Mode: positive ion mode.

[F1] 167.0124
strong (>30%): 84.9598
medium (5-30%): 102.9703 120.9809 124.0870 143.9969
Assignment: Reads as calcium adduct ion (CaC5H7N2O2+). Confidence 0.89. It comes off at 243 s.

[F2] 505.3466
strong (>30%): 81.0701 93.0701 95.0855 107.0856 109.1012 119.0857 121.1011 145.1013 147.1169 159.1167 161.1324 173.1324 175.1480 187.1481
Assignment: Ion formula probably C30H47O6+. The selected precursor is its M+2 isotope peak. Confidence 0.50. It comes off at 245 s.

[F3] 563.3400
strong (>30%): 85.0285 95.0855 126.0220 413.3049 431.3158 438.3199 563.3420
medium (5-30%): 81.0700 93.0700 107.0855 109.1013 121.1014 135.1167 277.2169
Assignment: Fragments with one fitting formula: 135.1167 C10H15+, 109.1013 C8H13+, 107.0855 C8H11+, 95.0855 C7H11+, 93.0700 C7H9+, 85.0285 C4H5O2+, 81.0700 C6H9+. It comes off at 240 s.

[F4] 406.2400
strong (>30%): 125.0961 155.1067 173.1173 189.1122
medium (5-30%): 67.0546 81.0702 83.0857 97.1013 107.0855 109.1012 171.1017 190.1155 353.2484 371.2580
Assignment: Fragments with one fitting formula: 109.1012 C8H13+, 107.0855 C8H11+, 97.1013 C7H13+, 83.0857 C6H11+, 81.0702 C6H9+, 67.0546 C5H7+. It comes off at 242 s.

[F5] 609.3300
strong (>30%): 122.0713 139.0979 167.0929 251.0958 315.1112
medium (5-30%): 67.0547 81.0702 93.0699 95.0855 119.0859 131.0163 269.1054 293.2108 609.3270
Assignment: Ion formula probably C33H45N4O7+. A better scan would help confirm this. Confidence 0.71. It comes off at 239 s.
Peaks: 67.0547 C5H7+ | 81.0702 C6H9+ | 93.0699 C7H9+ | 95.0855 C7H11+ | 119.0859 C9H11+ | 122.0713 C6H8N3+ | 139.0979 C6H11N4+ | 167.0929 C7H11N4O+ | 251.0958 C16H13NO2+• | 293.2108 C18H29O3+ | 609.3270 precursor

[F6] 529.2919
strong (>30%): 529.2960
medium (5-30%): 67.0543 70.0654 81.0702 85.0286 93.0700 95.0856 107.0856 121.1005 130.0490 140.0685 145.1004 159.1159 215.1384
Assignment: Fragments with one fitting formula: 107.0856 C8H11+, 95.0856 C7H11+, 93.0700 C7H9+, 85.0286 C4H5O2+, 81.0702 C6H9+, 70.0654 C4H8N+, 67.0543 C5H7+. Often a marker: 70.0654 (proline immonium); isomers are possible. It comes off at 241 s.

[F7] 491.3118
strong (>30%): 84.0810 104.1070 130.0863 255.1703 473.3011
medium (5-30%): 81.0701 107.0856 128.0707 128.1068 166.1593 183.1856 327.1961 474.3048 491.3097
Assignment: Ion formula probably C27H43N2O6+. Confidence 0.77. It comes off at 240 s.
Peaks: 81.0701 C6H9+ | 84.0810 C5H10N+ | 104.1070 C5H14NO+ | 107.0856 C8H11+ | 128.0707 C6H10NO2+ | 128.1068 C7H14NO+ | 130.0863 C6H12NO2+ | 166.1593 C11H20N+ | 183.1856 C11H23N2+ | 255.1703 C13H23N2O3+ | 327.1961 C21H27O3+ | 473.3011 C27H41N2O5+ (loss of H2O) | 491.3097 precursor

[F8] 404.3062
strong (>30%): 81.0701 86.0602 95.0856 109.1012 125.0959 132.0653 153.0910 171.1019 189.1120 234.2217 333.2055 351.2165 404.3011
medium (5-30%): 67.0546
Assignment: Fragments with one fitting formula: 132.0653 C5H10NO3+, 109.1012 C8H13+, 95.0856 C7H11+, 86.0602 C4H8NO+, 81.0701 C6H9+, 67.0546 C5H7+. It comes off at 240 s.

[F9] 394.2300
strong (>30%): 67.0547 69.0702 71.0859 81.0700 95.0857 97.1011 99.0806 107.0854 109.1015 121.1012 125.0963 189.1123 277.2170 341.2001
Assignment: Fragments with one fitting formula: 109.1015 C8H13+, 107.0854 C8H11+, 97.1011 C7H13+, 95.0857 C7H11+, 81.0700 C6H9+, 71.0859 C5H11+, 69.0702 C5H9+, 67.0547 C5H7+. It comes off at 241 s.

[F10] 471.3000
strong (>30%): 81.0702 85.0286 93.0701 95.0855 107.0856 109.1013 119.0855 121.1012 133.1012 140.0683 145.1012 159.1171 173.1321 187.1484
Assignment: Tentative formulas, best first: C31H39N2O2+ (score 0.16, explains 95%). Fragments with one fitting formula: 173.1321 C13H17+, 159.1171 C12H15+, 145.1012 C11H13+, 119.0855 C9H11+, 109.1013 C8H13+, 107.0856 C8H11+, 95.0855 C7H11+, 93.0701 C7H9+, 85.0286 C4H5O2+, 81.0702 C6H9+. It comes off at 241 s.

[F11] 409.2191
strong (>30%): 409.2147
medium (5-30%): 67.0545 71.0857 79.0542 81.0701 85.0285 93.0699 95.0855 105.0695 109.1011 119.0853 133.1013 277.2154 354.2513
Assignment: Fragments with one fitting formula: 119.0853 C9H11+, 109.1011 C8H13+, 105.0695 C8H9+, 95.0855 C7H11+, 93.0699 C7H9+, 85.0285 C4H5O2+, 81.0701 C6H9+, 79.0542 C6H7+, 71.0857 C5H11+, 67.0545 C5H7+. It comes off at 241 s.

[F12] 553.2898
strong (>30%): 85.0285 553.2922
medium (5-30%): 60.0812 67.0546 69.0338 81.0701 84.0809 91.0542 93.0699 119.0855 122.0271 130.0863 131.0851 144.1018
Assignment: Fragments with one fitting formula: 131.0851 C10H11+, 119.0855 C9H11+, 93.0699 C7H9+, 91.0542 C7H7+, 85.0285 C4H5O2+, 84.0809 C5H10N+, 81.0701 C6H9+, 67.0546 C5H7+, 60.0812 C3H10N+. Often a marker: 85.0285 (the acylcarnitine marker); isomers are possible. It comes off at 243 s.

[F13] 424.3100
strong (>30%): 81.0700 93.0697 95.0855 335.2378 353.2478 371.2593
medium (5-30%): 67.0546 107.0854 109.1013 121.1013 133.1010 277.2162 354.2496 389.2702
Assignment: Fragments with one fitting formula: 109.1013 C8H13+, 107.0854 C8H11+, 95.0855 C7H11+, 93.0697 C7H9+, 81.0700 C6H9+, 67.0546 C5H7+. It comes off at 241 s.

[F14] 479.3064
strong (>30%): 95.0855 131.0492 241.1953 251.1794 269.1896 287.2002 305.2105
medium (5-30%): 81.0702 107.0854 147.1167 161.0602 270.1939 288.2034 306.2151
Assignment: Fragments with one fitting formula: 147.1167 C11H15+, 107.0854 C8H11+, 95.0855 C7H11+, 81.0702 C6H9+. It comes off at 242 s.

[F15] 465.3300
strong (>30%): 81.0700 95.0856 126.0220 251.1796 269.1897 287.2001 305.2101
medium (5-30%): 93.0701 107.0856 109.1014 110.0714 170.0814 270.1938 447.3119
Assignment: Fragments with one fitting formula: 109.1014 C8H13+, 107.0856 C8H11+, 95.0856 C7H11+, 93.0701 C7H9+, 81.0700 C6H9+. It comes off at 243 s.

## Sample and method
Organism: Mus musculus
MS platform: Q Exactive
Preparation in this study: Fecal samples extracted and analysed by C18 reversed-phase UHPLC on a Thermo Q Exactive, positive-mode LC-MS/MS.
Time: before sleep disruption
Medium: regular chow diet
Treatment: control (no sleep disruption)
Method: C18 RP UHPLC, Q Exactive, positive mode
Strain: C57BL/6N
Latitude and longitude as deposited: 42.06 N, 87.67 W
Material: feces
Dataset: ONR MouseStudy
Tags: Sleep Disruption
